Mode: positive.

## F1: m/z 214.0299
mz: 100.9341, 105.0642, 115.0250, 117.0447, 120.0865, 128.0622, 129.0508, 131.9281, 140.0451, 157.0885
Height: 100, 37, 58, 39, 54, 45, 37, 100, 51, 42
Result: Small ions: 117.0447 C7H5N2+. RT 21 s.

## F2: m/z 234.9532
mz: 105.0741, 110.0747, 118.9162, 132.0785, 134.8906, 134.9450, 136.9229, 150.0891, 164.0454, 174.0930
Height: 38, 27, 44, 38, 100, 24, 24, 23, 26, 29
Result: Unknown. RT 44 s.

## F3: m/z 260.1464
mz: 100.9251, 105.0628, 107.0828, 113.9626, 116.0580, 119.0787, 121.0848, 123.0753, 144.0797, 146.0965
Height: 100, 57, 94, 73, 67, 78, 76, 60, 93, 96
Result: Small ions: 146.0965 C10H12N+. RT 45 s.

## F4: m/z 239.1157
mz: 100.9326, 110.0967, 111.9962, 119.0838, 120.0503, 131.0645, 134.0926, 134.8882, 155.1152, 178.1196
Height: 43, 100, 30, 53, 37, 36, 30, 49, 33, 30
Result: Small ions: 110.0967 C7H12N+. RT 47 s.

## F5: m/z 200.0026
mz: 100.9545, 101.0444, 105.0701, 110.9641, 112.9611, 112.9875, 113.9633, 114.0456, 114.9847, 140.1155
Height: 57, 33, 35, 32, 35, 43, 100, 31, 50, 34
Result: Unassigned. RT 83 s.

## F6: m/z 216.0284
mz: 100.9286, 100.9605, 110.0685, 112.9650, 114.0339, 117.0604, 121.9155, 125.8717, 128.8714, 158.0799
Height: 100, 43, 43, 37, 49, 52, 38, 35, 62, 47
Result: Not annotated. RT 89 s.

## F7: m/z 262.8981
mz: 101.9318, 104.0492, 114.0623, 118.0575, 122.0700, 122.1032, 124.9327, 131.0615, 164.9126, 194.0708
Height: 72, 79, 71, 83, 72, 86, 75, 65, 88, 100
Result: No confident match or formula. RT 123 s.

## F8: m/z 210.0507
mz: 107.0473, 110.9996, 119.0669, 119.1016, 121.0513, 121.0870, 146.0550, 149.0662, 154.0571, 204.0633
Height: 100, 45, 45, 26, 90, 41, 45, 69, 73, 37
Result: Not annotated. RT 124 s.

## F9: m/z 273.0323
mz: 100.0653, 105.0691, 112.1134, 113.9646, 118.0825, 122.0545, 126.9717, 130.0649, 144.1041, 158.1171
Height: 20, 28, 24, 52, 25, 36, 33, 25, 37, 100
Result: Small ions: 130.0649 C9H8N+. Commonly read as 130.0649 (indole methylene), though other structures fit. RT 125 s.

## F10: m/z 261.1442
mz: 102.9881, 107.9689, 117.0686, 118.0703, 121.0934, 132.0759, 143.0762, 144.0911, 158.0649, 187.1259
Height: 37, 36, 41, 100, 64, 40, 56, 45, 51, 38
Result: No confident match or formula. RT 135 s.

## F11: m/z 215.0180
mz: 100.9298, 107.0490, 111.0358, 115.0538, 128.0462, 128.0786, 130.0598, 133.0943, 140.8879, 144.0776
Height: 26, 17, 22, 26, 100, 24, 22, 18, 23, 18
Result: No annotation. RT 143 s.

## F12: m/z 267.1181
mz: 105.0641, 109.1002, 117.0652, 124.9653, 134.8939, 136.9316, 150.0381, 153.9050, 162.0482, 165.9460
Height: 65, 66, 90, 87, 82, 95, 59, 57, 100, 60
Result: Precursor loses C6H10O5 to 105.0641. RT 146 s.

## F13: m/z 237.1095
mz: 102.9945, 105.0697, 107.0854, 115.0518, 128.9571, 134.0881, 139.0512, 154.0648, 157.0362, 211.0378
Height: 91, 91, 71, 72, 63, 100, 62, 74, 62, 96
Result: Small ions: 107.0854 C8H11+. RT 150 s.

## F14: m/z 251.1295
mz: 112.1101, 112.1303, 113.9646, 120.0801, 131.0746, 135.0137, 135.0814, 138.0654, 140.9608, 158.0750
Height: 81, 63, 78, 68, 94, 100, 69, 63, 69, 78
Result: Not annotated. RT 160 s.

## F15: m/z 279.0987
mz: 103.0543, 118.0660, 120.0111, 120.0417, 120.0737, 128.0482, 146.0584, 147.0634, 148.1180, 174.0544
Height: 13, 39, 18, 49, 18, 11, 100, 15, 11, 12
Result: Small ions: 103.0543 C8H7+. RT 162 s.

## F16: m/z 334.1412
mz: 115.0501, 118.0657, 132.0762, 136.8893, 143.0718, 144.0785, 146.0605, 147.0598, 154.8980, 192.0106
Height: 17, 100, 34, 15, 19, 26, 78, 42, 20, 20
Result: Small ions: 115.0501 C4H7N2O2+. RT 163 s.

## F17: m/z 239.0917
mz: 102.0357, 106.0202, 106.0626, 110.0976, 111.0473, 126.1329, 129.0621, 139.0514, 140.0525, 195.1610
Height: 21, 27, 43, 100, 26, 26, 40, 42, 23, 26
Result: No annotation. RT 177 s.

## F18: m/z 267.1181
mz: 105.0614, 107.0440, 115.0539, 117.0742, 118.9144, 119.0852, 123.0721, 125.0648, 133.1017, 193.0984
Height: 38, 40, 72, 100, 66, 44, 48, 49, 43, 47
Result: Small ions: 133.1017 C10H13+, 115.0539 C9H7+. RT 180 s.

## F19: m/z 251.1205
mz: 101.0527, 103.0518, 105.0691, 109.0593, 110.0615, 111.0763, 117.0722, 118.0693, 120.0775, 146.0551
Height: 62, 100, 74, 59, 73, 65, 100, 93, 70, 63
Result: Unassigned. RT 188 s.

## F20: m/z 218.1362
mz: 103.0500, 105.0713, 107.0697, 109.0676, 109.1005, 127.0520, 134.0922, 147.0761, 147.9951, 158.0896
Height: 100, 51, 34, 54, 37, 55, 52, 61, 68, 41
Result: Small ions: 147.0761 C5H11N2O3+. RT 197 s.

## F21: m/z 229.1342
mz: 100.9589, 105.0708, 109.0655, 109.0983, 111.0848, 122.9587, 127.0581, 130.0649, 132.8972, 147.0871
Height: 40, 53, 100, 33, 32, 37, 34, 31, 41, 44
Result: Ion C14H17N2O+, likely [M+H]+ of C14H16N2O; structure open. Some main peaks are unassigned, so the spectrum may be mixed. RT 201 s.

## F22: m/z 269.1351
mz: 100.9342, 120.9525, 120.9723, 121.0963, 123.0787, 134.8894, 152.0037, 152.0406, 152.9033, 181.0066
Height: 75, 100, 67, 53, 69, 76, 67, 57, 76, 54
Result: No annotation. RT 206 s.

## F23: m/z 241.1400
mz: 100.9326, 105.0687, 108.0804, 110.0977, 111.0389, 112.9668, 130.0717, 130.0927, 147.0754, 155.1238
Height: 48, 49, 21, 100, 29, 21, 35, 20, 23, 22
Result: Not annotated. RT 210 s.

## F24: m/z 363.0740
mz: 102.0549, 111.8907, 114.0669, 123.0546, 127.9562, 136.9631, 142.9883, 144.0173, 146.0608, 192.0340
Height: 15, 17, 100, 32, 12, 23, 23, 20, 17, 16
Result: Small ions: 102.0549 C4H8NO2+. RT 214 s.

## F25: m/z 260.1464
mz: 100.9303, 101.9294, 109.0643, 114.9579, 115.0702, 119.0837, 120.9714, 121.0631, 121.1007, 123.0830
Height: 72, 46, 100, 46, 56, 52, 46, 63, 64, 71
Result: Unassigned. RT 215 s.

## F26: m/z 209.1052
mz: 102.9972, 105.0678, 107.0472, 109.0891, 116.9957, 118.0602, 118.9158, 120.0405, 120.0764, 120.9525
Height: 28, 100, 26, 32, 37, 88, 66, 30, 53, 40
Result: No confident match or formula. RT 222 s.

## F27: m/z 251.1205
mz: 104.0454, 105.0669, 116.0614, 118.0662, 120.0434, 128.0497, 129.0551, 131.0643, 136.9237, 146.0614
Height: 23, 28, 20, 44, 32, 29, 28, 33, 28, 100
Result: Not annotated. RT 241 s.

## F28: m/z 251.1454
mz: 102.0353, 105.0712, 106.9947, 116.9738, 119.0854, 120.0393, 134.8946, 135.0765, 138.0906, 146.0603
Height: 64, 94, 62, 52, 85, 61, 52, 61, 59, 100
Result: Small ions: 119.0854 C9H11+. RT 244 s.

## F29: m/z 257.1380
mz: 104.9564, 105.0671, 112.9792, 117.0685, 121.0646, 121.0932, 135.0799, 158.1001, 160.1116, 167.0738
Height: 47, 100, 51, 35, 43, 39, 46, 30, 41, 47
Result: Small ions: 121.0646 C8H9O+. RT 254 s.

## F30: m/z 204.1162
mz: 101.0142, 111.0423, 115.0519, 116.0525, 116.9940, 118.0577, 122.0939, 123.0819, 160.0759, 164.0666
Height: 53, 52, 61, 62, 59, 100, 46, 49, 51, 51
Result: Not annotated. RT 270 s.

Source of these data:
Listed for the study as a whole: rat, mouse
Instrument: 6530 QTOF/MS
Preparation in this study: Plasma samples from orally dosed animals analysed by LC-MS/MS on an Agilent 6530 QTOF.
Material: plasma
Time: 1 h
Study: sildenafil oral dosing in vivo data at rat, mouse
